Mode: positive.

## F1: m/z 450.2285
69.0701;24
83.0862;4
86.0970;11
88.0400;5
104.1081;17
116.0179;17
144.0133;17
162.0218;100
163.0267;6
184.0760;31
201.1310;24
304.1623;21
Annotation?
Small ions: 104.1081 C5H14NO+, 86.0970 C5H12N+, 69.0701 C5H9+. Often a marker: 104.1081 (choline); isomers are possible. Formula: undetermined. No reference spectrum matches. Elutes at 133 s.

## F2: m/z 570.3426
86.0964;15 <C5H12N+>
104.1081;31 <C5H14NO+>
184.0734;100 <C5H15NO4P+>
185.0797;5
Identity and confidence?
Tentatively the lipid LPC 18:1;O3 (C26H52NO10P, [M+H]+). Elutes at 134 s.

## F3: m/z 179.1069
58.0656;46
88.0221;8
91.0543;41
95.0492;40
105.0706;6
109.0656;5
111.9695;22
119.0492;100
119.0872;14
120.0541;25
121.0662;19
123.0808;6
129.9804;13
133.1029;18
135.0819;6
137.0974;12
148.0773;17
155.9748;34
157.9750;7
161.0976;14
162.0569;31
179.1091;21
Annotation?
Ion C11H15O2+, likely [M+H]+ of C11H14O2; structure open. Elutes at 149 s.

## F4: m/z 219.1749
90.9767;4
105.0710;1 <C8H9+>
119.0867;1 <C9H11+>
121.1023;1 <C9H13+ loss of C6H10O>
133.1028;1
154.9434;1
160.8513;1
161.0975;1
172.9549;5
179.1105;1
190.9669;1
203.1432;14 <C14H19O+ loss of CH4>
204.1494;3
219.1743;100 <precursor>
Annotation?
Tentative composition C15H23O+. Elutes at 152 s.
Possible structures for C15H22O [M+H]+ (probability): 3,5-Di-tert-butylbenzaldehyde, CC(C)(C)c1cc(C=O)cc(C(C)(C)C)c1 (13%) | other (87%)

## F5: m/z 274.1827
67.0549;24 <C5H7+>
81.0699;51 <C6H9+>
83.0861;7 <C6H11+>
84.9606;7
91.0548;7 <C7H7+>
93.0705;8 <C7H9+>
95.0865;54 <C7H11+>
105.0708;13 <C8H9+>
109.1024;7 <C8H13+>
119.0869;15
131.0869;8
133.1024;11 <C10H13+>
135.1187;26
137.1232;14
137.1344;100
138.1367;11
161.1323;58 <C12H17+>
162.1382;10
179.1431;45 <C12H19O+ loss of C2H9NOS>
180.1477;11
229.9299;8
257.1592;8
Which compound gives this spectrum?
Tentative composition C14H28NO2S+. Elutes at 157 s.

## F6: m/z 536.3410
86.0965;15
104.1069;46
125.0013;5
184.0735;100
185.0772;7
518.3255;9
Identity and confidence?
Small ions: 104.1069 C5H14NO+, 86.0965 C5H12N+. Often a marker: 104.1069 (choline); isomers are possible. Formula: undetermined. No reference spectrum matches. Elutes at 163 s.

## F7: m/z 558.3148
57.0343;7 <C3H5O+>
59.0496;91 <C3H7O+>
86.0965;30 <C5H12N+>
104.1070;77 <C5H14NO+>
105.1112;4
117.0910;40 <C6H13O2+>
125.0009;4
146.9839;18 <C4H4O4P+>
175.1329;22 <C9H19O3+>
184.0734;100
375.2515;16
499.2438;19 <C23H41NaO8P+ loss of C3H9N>
500.2577;6
What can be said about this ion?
Tentative composition C26H50NNaO8P+. Likely class: Glycerophospholipids. This ion alone may not settle the call. Elutes at 166 s.

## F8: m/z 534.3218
86.0964;14 <C5H12N+>
104.1070;52 <C5H14NO+>
125.0013;5
184.0735;100 <C5H15NO4P+>
185.0795;5
534.3187;6 <precursor>
Annotation?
Probably PC 18:2, C26H48NO8P, as [M+H]+. Elutes at 174 s.

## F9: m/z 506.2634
71.0735;5
86.0965;100 <C5H12N+>
104.1081;20 <C5H14NO+>
149.0539;5
162.9557;91 <C2H5KO4P+>
164.9554;5
184.0757;9 <C12H10NO+>
196.1812;4
206.7778;5
285.2474;7
296.8143;4
324.4014;5
370.3863;5
447.1911;66 <C19H37KO7P+ loss of C3H9N>
448.2003;9
490.5487;5
Which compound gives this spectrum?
Tentatively CCCCCCCOCC(COP(=O)([O-])OCC[N+](C)(C)C)OC(=O)CCCCCC or a related isomer (C22H46NO7P, [M+K]+). Likely class: Glycerophospholipids. Elutes at 186 s.

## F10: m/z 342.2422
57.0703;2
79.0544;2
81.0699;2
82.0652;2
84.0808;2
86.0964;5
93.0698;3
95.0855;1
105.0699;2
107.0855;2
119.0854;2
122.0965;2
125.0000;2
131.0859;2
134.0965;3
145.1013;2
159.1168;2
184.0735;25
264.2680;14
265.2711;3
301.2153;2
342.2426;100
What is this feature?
Small ions: 159.1168 C12H15+, 145.1013 C11H13+, 134.0965 C9H12N+, 131.0859 C10H11+, 122.0965 C8H12N+, 119.0854 C9H11+, 107.0855 C8H11+, 105.0699 C8H9+, 95.0855 C7H11+, 93.0698 C7H9+, 86.0964 C5H12N+, 84.0808 C5H10N+, 82.0652 C5H8N+, 81.0699 C6H9+, 79.0544 C6H7+, 57.0703 C4H9+. Formula: undetermined. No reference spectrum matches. Elutes at 223 s.

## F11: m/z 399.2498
55.0546;9 <C4H7+>
57.0703;20 <C4H9+ (piece *CCCC)>
60.0812;13
71.0857;5 <C5H11+>
83.0856;9 <C6H11+>
85.0284;100 <C4H5O2+>
86.0973;6
101.0960;14 <C6H13O+ (piece *CCOCCCC)>
143.0121;4
184.0735;9
199.0733;27 <C6H16O5P+>
264.2723;4
299.1610;11 <C12H28O6P+ (piece *OP(=O)(OCCOCCCC)OCCOCCCC)>
339.2197;9
341.1784;61
341.2744;5
342.1819;10
358.1533;5
359.1894;40
360.1920;6
377.2000;6
Identity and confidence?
[M+H]+ of C18H39O7P, probably Tri(butoxyethyl)phosphate, CCCCOCCOP(=O)(OCCOCCCC)OCCOCCCC. Likely class: Organic phosphoric acids and derivatives. This scan alone may not settle the call. Elutes at 240 s.
Possible structures for C18H39O7P [M+H]+ (probability): Tri(butoxyethyl)phosphate, CCCCOCCOP(=O)(OCCOCCCC)OCCOCCCC (88%) | other (12%)

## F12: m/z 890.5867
86.0964;15 <C5H12N+>
104.1069;100 <C5H14NO+>
105.1103;5
146.9819;17
511.2799;29 <C27H44O7P+>
512.2845;9
570.3524;24
571.3545;8
Annotation?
Tentative composition C50H85NO10P+. Elutes at 240 s.

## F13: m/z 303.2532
57.0703;100 <C4H9+>
67.0545;30 <C5H7+>
69.0701;33 <C5H9+>
71.0858;85 <C5H11+>
81.0700;52 <C6H9+>
83.0856;21 <C6H11+>
85.1012;49 <C6H13+>
91.0541;15 <C7H7+>
93.0698;27 <C7H9+>
95.0854;71 <C7H11+>
97.1011;18 <C7H13+>
105.0699;32 <C8H9+>
107.0855;16 <C8H11+>
109.1012;35 <C8H13+>
119.0856;30 <C9H11+>
121.1012;16 <C9H13+>
123.1168;17 <C9H15+>
133.1013;30 <C10H13+>
147.1169;19 <C11H15+>
175.1118;16
211.2057;20 <C14H27O+ loss of C3H8O3>
285.2417;47 <C17H33O3+ loss of H2O>
What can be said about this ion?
Ion C17H35O4+, likely [M+H]+ of C17H34O4; structure open. Likely class: Glycerolipids. Elutes at 258 s.

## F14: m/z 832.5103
67.0545;63 <C5H7+>
69.0701;23 <C5H9+>
79.0543;57 <C6H7+>
81.0700;56 <C6H9+>
86.0964;47 <C5H12N+>
91.0541;99 <C7H7+>
93.0699;64 <C7H9+>
95.0854;66 <C7H11+>
105.0699;68 <C8H9+>
107.0855;35 <C8H11+>
109.1013;21 <C8H13+>
117.0700;24 <C9H9+>
119.0856;76 <C9H11+>
121.1012;29 <C9H13+>
131.0872;32
133.1013;50 <C10H13+>
146.9818;50
184.0734;100 <C5H15NO4P+>
203.1794;39 <C15H23+>
361.2732;53 <C23H37O3+>
647.5026;35
648.5061;22
Best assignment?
Probably PS 40:8, C46H74NO10P, as [M+H]+. Elutes at 264 s.

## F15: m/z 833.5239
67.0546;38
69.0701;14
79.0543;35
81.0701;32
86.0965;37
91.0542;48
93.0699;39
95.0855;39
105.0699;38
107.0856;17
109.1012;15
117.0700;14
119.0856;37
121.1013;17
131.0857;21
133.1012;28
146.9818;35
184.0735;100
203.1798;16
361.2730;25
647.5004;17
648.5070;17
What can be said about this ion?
Small ions: 133.1012 C10H13+, 131.0857 C10H11+, 121.1013 C9H13+, 119.0856 C9H11+, 117.0700 C9H9+, 109.1012 C8H13+, 107.0856 C8H11+, 105.0699 C8H9+, 95.0855 C7H11+, 93.0699 C7H9+, 91.0542 C7H7+, 86.0965 C5H12N+, 81.0701 C6H9+, 79.0543 C6H7+, 69.0701 C5H9+, 67.0546 C5H7+. Often a marker: 91.0542 (benzyl or tropylium); isomers are possible. Formula: undetermined. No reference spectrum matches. Elutes at 287 s.

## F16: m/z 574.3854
86.0964;17 <C5H12N+>
104.1070;100 <C5H14NO+>
105.1102;6
146.9818;15 <C2H5NaO4P+>
369.3361;6 <C23H45O3+>
515.3112;24 <C25H49NaO7P+ loss of C3H9N>
516.3142;9
574.3837;8 <precursor>
Best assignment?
Probably PC O-20:0, C28H58NO7P, as [M+Na]+. This ion alone may not settle the call. Elutes at 293 s.

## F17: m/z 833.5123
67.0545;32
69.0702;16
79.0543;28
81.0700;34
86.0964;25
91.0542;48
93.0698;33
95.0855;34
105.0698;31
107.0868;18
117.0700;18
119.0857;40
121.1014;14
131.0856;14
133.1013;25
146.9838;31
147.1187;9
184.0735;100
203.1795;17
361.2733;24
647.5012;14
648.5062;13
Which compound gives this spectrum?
Small ions: 133.1013 C10H13+, 131.0856 C10H11+, 121.1014 C9H13+, 119.0857 C9H11+, 117.0700 C9H9+, 105.0698 C8H9+, 95.0855 C7H11+, 93.0698 C7H9+, 91.0542 C7H7+, 86.0964 C5H12N+, 81.0700 C6H9+, 79.0543 C6H7+, 69.0702 C5H9+, 67.0545 C5H7+. Often a marker: 91.0542 (benzyl or tropylium); isomers are possible. Formula: undetermined. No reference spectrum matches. Elutes at 298 s.

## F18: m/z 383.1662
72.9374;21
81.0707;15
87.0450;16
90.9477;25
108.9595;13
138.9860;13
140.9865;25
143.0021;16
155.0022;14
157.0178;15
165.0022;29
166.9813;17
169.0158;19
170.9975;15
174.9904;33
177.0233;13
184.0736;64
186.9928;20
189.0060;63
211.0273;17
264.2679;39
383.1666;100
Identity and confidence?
Reads as iron adduct ion (FeC14H35N2O4S+). This scan alone may not settle the call. Elutes at 305 s.

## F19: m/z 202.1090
114.0562;6
118.0874;4
120.0557;15 <C6H6N3+ loss of C4H6N2>
121.9676;6
122.0727;4
134.0729;6
138.0564;5
161.0821;100 <C8H9N4+ loss of C2H3N>
162.0881;10
179.0926;19
181.0033;7
202.1091;29 <precursor>
Annotation?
Ion formula C10H12N5+; adduct and structure open. This scan alone may not settle the call. Elutes at 306 s.

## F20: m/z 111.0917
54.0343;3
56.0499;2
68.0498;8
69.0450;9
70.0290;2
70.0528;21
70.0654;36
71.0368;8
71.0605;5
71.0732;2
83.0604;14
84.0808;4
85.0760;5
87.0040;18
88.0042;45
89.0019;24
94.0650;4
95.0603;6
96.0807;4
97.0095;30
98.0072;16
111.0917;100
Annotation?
Ion formula C6H11N2+; adduct and structure open. Elutes at 312 s.

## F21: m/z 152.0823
70.0654;11 <C4H8N+ loss of C3H2N2O>
72.0810;15
83.0604;6 <C4H7N2+ loss of C3H3NO>
89.0019;8
95.0603;9 <C5H7N2+ loss of C2H3NO>
97.0760;6 <C5H9N2+ loss of C2HNO>
98.0071;6
100.0140;5
109.0761;9 <C6H9N2+ loss of HNCO>
110.0714;28 <C5H8N3+ loss of C2H2O>
111.0792;100
111.0911;25
112.0874;39
113.1073;6
113.9638;9
114.1027;8
124.0871;14 <C6H10N3+ loss of CO>
126.1025;6
131.9743;5
136.0871;11
137.1074;5
152.0820;9 <precursor>
What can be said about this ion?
Ion C7H10N3O+, likely [M+H]+ of C7H9N3O; structure open. Elutes at 312 s.

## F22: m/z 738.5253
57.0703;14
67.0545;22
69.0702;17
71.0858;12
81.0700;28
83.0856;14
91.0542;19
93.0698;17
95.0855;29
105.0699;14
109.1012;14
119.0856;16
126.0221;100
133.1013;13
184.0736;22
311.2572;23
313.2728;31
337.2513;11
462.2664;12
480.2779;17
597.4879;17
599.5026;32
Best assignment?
Small ions: 133.1013 C10H13+, 119.0856 C9H11+, 109.1012 C8H13+, 105.0699 C8H9+, 95.0855 C7H11+, 93.0698 C7H9+, 91.0542 C7H7+, 83.0856 C6H11+, 81.0700 C6H9+, 71.0858 C5H11+, 69.0702 C5H9+, 67.0545 C5H7+, 57.0703 C4H9+. Often a marker: 91.0542 (benzyl or tropylium); isomers are possible. Ranked ion formulas (unconfirmed): C38H77NO10P+ 0.29. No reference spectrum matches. Elutes at 318 s.

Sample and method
Sample origin: Mus musculus
Mass spectrometer: Q-Exactive
Preparation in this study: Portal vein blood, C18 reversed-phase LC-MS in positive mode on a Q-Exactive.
Sample: genotype: LDLR knockout; method: C18 reversed-phase, positive mode, Q-Exactive; medium: high-fat diet; latitude and longitude as deposited: 32.84 N, 117.26 W; time: 6 weeks; material: portal vein blood; treatment: intermittent hypoxia (IHH)
Data set: Mouse Blood Metabolites
Keywords: Mouse, Blood
MassIVE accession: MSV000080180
